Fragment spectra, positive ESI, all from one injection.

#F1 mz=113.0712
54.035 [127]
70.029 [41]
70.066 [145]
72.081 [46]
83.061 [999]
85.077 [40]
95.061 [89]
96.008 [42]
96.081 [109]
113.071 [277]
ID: C5H9N2O+; most likely C5H8N2O as [M+H]+. No structure assigned. (p = 0.76). Retention 718 s.
Annotated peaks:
- 54.035 C3H4N+
- 70.029 C3H4NO+
- 70.066 C4H8N+
- 83.061 C4H7N2+
- 85.077 C4H9N2+
- 95.061 C5H7N2+
- 113.071 C5H9N2O+ precursor

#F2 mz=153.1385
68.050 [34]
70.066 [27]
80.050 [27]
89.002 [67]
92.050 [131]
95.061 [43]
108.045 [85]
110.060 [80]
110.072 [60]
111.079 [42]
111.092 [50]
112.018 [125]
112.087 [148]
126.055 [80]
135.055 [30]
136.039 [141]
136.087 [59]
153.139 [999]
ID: Best ion formula, uncertain: C9H17N2+. This spectrum alone may not be enough to confirm it. Retention 719 s.

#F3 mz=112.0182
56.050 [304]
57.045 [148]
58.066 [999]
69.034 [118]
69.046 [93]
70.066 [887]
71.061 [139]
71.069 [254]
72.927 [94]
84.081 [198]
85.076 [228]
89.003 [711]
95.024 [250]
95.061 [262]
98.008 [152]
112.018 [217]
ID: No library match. Formula: undetermined. Retention 719 s.

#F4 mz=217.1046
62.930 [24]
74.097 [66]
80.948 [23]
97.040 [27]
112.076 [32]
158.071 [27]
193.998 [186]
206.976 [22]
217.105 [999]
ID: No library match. Formula: undetermined. Low-mass fragments fit 112.076 C6H10NO+, 97.040 C4H5N2O+, 74.097 C4H12N+. Retention 719 s.

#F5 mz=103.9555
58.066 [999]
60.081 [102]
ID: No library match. Formula: undetermined. Retention 719 s.

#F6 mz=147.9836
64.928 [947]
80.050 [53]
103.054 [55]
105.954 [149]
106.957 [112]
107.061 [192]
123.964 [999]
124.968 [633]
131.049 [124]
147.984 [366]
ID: Reads as inorganic or metal-containing ion. (p = 0.80). Retention 720 s.

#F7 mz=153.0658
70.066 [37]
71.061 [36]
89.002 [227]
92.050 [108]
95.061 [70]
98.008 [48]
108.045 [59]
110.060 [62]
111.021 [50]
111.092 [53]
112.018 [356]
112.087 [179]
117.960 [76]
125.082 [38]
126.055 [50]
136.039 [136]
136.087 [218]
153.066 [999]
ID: C7H9N2O2+; most likely C7H8N2O2 as [M+H]+. No structure assigned. Retention 721 s.

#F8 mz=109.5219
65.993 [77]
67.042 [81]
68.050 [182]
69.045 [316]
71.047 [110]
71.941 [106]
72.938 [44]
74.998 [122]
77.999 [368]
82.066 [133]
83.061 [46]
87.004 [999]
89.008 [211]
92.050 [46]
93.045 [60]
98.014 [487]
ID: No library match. Formula: undetermined. Retention 721 s.

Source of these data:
Mass spectrometer: Q Exactive Plus
Study design: Swab extracts in 50% ethanol were compared with standards, blanks and pooled QC runs.
Material: carnitine standard
Run type: standard
Method: positive mode, Q Exactive Plus
Title: Swab revision data redo 11 22 2022 backup data
